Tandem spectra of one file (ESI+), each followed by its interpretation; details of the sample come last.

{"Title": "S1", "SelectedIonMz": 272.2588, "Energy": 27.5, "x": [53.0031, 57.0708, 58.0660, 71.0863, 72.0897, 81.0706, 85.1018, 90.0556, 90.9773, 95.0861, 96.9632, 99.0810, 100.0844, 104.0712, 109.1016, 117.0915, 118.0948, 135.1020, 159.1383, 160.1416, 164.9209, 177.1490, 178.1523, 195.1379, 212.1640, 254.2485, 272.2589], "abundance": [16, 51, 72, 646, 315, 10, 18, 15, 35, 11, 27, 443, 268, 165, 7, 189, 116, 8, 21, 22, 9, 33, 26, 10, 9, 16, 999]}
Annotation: [M+H]+ of C16H33NO2; a weak lead is 2-(Dodecyldimethylammonio)acetate, CCCCCCCCCCCC[N+](C)(C)CC(=O)[O-] or something close to it. Likely class: Carboxylic acids and derivatives. The spectrum may be mixed. Retention 240 s.
Chance of each structure for C16H33NO2 [M+H]+: 2-(Dodecyldimethylammonio)acetate, CCCCCCCCCCCC[N+](C)(C)CC(=O)[O-] (59%); other (41%)
Peak formulas, by exact mass: 272.2589: C16H34NO2+ precursor; 117.0915: C6H13O2+; 104.0712: C4H10NO2+; 99.0810: C6H11O+; 71.0863: C5H11+; 58.0660: C3H8N+; 57.0708: C4H9+

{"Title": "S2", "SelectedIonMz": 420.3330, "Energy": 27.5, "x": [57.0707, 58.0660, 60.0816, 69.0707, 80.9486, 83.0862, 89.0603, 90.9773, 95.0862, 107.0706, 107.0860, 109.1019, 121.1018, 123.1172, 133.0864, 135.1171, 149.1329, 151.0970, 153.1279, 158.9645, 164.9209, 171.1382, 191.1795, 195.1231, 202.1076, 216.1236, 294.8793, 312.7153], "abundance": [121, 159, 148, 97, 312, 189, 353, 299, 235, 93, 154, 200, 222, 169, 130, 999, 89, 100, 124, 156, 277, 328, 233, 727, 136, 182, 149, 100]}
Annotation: Ion formula probably C22H46NO6+. Retention 241 s.
Peak formulas, by exact mass: 216.1236: C10H18NO4+; 202.1076: C9H16NO4+; 195.1231: C8H19O5+; 191.1795: C14H23+; 171.1382: C10H19O2+; 153.1279: C10H17O+; 151.0970: C6H15O4+; 149.1329: C11H17+; 135.1171: C10H15+; 123.1172: C9H15+; 121.1018: C9H13+; 109.1019: C8H13+; 107.0860: C8H11+; 107.0706: C4H11O3+; 95.0862: C7H11+; 83.0862: C6H11+; 69.0707: C5H9+; 57.0707: C4H9+

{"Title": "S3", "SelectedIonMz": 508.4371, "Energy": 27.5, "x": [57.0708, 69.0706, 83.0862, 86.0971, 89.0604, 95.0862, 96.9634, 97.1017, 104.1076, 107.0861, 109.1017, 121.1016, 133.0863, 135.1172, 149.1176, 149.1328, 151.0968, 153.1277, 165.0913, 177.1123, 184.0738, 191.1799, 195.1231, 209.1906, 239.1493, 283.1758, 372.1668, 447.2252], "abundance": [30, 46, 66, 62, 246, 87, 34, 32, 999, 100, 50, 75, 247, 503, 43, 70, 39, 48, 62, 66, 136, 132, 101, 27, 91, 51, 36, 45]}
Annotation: Ion formula probably C31H58NO4+. This spectrum alone may not be enough to confirm it. The spectrum may be mixed. Retention 241 s.
Peak formulas, by exact mass: 191.1799: C14H23+; 184.0738: C9H12O4+•; 165.0913: C10H13O2+; 153.1277: C10H17O+; 149.1328: C11H17+; 149.1176: C7H17O3+; 135.1172: C10H15+; 121.1016: C9H13+; 109.1017: C8H13+; 107.0861: C8H11+; 95.0862: C7H11+; 83.0862: C6H11+; 69.0706: C5H9+

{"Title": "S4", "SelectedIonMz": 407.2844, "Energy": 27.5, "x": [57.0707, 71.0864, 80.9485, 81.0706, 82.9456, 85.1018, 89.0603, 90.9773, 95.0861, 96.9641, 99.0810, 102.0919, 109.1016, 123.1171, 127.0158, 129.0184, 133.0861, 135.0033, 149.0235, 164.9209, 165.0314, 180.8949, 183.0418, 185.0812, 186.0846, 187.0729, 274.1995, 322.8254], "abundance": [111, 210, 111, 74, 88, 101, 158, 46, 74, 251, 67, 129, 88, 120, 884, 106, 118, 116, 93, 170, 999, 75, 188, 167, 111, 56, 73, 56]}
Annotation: Ion formula C20H40NO7+; adduct and structure open. What was isolated is the M+1 isotope of that ion. Retention 242 s.

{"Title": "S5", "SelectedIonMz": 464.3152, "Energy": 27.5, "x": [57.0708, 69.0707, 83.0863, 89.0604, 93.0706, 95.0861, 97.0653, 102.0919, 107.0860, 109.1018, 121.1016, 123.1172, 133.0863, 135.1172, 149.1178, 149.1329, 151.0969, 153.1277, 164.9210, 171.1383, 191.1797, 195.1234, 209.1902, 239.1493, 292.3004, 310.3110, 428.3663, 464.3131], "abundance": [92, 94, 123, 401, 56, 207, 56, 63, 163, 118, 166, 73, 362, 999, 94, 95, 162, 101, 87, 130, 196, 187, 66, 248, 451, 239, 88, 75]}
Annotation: Ion formula probably C23H47NO6P+. This spectrum alone may not be enough to confirm it. The spectrum may be mixed. Retention 243 s.
Peak formulas, by exact mass: 464.3131: C23H47NO6P+ precursor; 310.3110: C20H40NO+; 292.3004: C20H38N+; 209.1902: C14H25O+; 191.1797: C14H23+; 171.1383: C10H19O2+; 153.1277: C10H17O+; 149.1329: C11H17+; 149.1178: C7H17O3+; 135.1172: C10H15+; 123.1172: C9H15+; 121.1016: C9H13+; 109.1018: C8H13+; 107.0860: C8H11+; 102.0919: C5H12NO+; 97.0653: C6H9O+; 95.0861: C7H11+; 93.0706: C7H9+; 83.0863: C6H11+; 69.0707: C5H9+; 57.0708: C4H9+

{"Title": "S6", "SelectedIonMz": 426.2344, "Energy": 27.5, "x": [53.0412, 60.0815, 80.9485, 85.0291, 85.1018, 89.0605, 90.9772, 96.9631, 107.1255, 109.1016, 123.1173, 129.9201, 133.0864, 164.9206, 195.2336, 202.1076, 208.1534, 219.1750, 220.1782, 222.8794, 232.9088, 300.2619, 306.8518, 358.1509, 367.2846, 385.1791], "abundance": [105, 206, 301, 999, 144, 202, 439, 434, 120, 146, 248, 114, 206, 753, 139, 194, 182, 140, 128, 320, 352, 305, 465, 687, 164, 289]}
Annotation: Fragments with one fitting formula: 133.0864 C6H13O3+, 123.1173 C9H15+, 109.1016 C8H13+, 85.1018 C6H13+, 85.0291 C4H5O2+. Retention 244 s.

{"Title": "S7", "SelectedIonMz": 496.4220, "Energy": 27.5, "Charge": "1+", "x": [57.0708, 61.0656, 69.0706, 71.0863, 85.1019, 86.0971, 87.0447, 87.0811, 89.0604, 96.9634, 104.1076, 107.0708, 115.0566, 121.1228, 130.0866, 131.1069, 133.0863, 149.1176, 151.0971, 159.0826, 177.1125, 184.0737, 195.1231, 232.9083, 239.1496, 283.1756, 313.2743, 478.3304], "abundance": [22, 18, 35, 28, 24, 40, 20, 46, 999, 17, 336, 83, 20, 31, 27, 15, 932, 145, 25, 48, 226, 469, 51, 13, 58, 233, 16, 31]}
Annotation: Fragments with one fitting formula: 149.1176 C7H17O3+, 133.0863 C6H13O3+, 107.0708 C4H11O3+, 104.1076 C5H14NO+, 89.0604 C4H9O2+. Retention 244 s.

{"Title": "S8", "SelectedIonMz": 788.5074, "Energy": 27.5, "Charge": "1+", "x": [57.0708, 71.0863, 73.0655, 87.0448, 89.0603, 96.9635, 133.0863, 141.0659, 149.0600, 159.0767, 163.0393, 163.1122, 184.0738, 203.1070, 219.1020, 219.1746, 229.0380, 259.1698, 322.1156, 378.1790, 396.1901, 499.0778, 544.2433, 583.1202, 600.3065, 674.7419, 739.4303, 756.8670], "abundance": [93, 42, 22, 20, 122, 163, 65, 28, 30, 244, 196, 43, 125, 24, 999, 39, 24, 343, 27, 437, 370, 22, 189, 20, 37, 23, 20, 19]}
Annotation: Fragments with one fitting formula: 159.0767 C6H11N2O3+, 133.0863 C6H13O3+, 89.0603 C4H9O2+. Retention 246 s.

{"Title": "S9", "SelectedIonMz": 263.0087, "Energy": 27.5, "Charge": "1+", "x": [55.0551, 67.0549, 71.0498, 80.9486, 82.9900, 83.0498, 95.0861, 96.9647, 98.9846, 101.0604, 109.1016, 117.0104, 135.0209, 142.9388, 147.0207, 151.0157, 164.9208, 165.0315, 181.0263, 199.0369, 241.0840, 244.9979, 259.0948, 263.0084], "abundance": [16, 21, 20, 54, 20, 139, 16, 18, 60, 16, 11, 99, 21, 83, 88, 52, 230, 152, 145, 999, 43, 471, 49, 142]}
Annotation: Losses from the precursor: H2O to 244.9979, H3PO4 to 165.0315. Tentative formulas, best first: C5H13O8P2+ (70% of fragment height); C11H9ClNaO4+ (75% of fragment height). Top candidate: [M+H]+ of C5H12O8P2. Assuming C5H13O8P2+: assigned ions: 244.9979 C5H11O7P2+, 181.0263 C5H10O5P+, 165.0315 C5H10O4P+, 151.0157 C4H8O4P+, 98.9846 H4O4P+, 83.0498 C5H7O+. Retention 246 s.

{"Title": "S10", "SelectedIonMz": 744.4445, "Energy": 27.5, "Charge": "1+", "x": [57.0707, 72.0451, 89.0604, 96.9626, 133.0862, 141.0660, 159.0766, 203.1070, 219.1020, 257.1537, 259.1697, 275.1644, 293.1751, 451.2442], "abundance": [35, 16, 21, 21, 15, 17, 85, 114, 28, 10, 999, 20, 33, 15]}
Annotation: Fragments with one fitting formula: 159.0766 C6H11N2O3+. Tentative formulas, best first: C40H62N3O10+ (90% of fragment height). Retention 247 s.

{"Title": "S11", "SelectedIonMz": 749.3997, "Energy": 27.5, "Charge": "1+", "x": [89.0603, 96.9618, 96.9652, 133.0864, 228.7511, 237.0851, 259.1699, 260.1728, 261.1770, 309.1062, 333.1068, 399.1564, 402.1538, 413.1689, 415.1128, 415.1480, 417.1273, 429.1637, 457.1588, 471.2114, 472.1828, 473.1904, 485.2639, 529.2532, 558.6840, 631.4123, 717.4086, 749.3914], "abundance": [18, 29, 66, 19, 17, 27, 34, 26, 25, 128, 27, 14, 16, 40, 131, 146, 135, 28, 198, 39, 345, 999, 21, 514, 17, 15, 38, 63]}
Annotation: Tentative formulas, best first: C40H58N2NaO10+ (88% of fragment height). Retention 247 s.

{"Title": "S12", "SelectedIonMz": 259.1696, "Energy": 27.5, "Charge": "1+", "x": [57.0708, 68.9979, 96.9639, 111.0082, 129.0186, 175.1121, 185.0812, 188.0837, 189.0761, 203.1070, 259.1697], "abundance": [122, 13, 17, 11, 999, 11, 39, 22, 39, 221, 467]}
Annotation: Losses from the precursor: C4H8 to 203.1070. Retention 248 s.

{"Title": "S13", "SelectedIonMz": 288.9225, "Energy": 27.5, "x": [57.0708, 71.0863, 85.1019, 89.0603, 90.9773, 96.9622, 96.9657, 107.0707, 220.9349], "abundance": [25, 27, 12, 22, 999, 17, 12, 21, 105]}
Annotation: Reads as inorganic or metal-containing ion. Retention 248 s.

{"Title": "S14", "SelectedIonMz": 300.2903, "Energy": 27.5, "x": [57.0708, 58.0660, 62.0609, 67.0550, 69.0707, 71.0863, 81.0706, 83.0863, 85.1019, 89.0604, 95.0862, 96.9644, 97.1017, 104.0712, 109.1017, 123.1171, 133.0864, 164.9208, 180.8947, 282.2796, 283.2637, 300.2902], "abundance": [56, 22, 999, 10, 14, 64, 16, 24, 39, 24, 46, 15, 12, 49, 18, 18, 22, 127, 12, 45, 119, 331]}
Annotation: Likely Palmitoylethanolamide, CCCCCCCCCCCCCCCC(=O)NCCO or a close isomer (C18H37NO2, [M+H]+). Likely class: Organonitrogen compounds. Retention 249 s.
Chance of each structure for C18H37NO2 [M+H]+: Palmitoylethanolamide, CCCCCCCCCCCCCCCC(=O)NCCO (87%); other (13%)
Peak formulas, by exact mass: 300.2902: C18H38NO2+ precursor; 283.2637: C18H35O2+; 282.2796: C18H36NO+; 104.0712: C4H10NO2+; 95.0862: C7H11+; 71.0863: C5H11+; 62.0609: C2H8NO+; 57.0708: C4H9+

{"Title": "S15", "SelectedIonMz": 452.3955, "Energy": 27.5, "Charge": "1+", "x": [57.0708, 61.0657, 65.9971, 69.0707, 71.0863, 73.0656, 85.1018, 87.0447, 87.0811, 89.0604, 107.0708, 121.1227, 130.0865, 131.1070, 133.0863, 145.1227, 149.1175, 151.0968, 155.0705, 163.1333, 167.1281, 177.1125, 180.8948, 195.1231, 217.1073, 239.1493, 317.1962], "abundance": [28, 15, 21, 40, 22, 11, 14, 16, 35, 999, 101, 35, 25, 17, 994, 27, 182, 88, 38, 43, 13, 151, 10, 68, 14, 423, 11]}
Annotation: C24H54NO6+; most likely C24H50O6 as [M+NH4]+. No structure assigned. Retention 250 s.
Chance of each structure for C24H50O6 [M+NH4]+: CCCCCCCCCCCCCCOCCOCCOCCOCCOCCO (30%); CCCCCCCCCCOCCOCCOCCOCCOCCOCCCC (9%); other (61%)
Peak formulas, by exact mass: 239.1493: C10H23O6+; 195.1231: C8H19O5+; 163.1333: C8H19O3+; 151.0968: C6H15O4+; 149.1175: C7H17O3+; 107.0708: C4H11O3+

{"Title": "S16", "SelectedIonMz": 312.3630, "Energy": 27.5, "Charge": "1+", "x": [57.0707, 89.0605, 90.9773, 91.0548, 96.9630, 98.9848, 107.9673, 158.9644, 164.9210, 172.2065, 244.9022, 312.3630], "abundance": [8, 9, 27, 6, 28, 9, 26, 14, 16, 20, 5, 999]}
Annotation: Fragments with one fitting formula: 172.2065 C11H26N+, 91.0548 C7H7+, 89.0605 C4H9O2+. Retention 250 s.

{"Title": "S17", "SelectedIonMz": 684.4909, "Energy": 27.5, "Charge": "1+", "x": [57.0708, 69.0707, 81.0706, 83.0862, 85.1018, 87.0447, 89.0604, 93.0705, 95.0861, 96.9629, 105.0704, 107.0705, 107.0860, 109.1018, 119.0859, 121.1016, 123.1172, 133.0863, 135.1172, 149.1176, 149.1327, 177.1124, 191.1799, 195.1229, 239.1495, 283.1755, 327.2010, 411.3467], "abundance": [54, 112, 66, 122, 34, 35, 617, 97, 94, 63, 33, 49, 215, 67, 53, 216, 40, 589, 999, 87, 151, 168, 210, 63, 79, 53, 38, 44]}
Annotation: C34H70NO12+; most likely C34H66O12 as [M+NH4]+. No structure assigned. Retention 250 s.
Chance of each structure for C34H66O12 [M+NH4]+: CC(C)CC(C)(C#CC(C)(CC(C)C)OCCOCCOCCOCCOCCO)OCCOCCOCCOCCOCCO (35%); other (65%)
Peak formulas, by exact mass: 283.1755: C12H27O7+; 239.1495: C10H23O6+; 195.1229: C8H19O5+; 191.1799: C14H23+; 177.1124: C8H17O4+; 149.1327: C11H17+; 149.1176: C7H17O3+; 135.1172: C10H15+; 133.0863: C6H13O3+; 121.1016: C9H13+; 119.0859: C9H11+; 109.1018: C8H13+; 107.0860: C8H11+; 107.0705: C4H11O3+; 95.0861: C7H11+; 93.0705: C7H9+; 89.0604: C4H9O2+; 83.0862: C6H11+; 81.0706: C6H9+; 69.0707: C5H9+; 57.0708: C4H9+

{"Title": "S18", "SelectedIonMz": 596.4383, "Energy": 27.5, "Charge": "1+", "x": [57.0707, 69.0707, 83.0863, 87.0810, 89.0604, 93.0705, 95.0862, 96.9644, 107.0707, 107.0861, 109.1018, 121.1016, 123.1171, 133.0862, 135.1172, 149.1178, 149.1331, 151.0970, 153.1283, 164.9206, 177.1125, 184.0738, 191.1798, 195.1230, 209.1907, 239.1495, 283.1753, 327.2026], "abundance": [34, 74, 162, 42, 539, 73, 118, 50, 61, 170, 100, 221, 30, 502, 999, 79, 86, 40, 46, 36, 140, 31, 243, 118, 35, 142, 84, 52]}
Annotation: Ion formula probably C30H62NO10+. Retention 252 s.
Peak formulas, by exact mass: 327.2026: C14H31O8+; 283.1753: C12H27O7+; 239.1495: C10H23O6+; 195.1230: C8H19O5+; 191.1798: C14H23+; 177.1125: C8H17O4+; 153.1283: C10H17O+; 149.1331: C11H17+; 149.1178: C7H17O3+; 135.1172: C10H15+; 133.0862: C6H13O3+; 121.1016: C9H13+; 109.1018: C8H13+; 107.0861: C8H11+; 107.0707: C4H11O3+; 95.0862: C7H11+; 93.0705: C7H9+; 89.0604: C4H9O2+; 87.0810: C5H11O+; 83.0863: C6H11+; 69.0707: C5H9+

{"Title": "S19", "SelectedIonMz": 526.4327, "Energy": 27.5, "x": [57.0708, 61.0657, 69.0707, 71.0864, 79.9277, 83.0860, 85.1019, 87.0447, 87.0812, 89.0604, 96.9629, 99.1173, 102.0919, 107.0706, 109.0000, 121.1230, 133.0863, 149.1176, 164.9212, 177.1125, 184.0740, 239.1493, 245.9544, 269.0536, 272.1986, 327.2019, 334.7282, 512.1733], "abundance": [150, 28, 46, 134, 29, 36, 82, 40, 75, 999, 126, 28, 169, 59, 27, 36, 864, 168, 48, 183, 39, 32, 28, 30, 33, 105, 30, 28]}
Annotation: C27H60NO8+; most likely C27H56O8 as [M+NH4]+. No structure assigned. Likely class: Organooxygen compounds. Retention 254 s.
Chance of each structure for C27H56O8 [M+NH4]+: CCCCCCCCCCCCCOCCOCCOCCOCCOCCOCCOCCO (13%); CC(C)CCCCCCCCCCOCCOCCOCCOCCOCCOCCOCCO (7%); CCCCCCCCCCCC(C)OCCOCCOCCOCCOCCOCCOCCO (in silico) (4%); other (76%)
Peak formulas, by exact mass: 327.2019: C14H31O8+; 149.1176: C7H17O3+; 107.0706: C4H11O3+; 87.0812: C5H11O+; 85.1019: C6H13+; 71.0864: C5H11+; 69.0707: C5H9+; 57.0708: C4H9+

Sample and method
Source: Homo sapiens
Instrument: Thermo Q Exactive Orbitrap
Extract: acetonitrile phase (polar lipids)
Clinical group: healthy
Material: adipose tissue
Sample: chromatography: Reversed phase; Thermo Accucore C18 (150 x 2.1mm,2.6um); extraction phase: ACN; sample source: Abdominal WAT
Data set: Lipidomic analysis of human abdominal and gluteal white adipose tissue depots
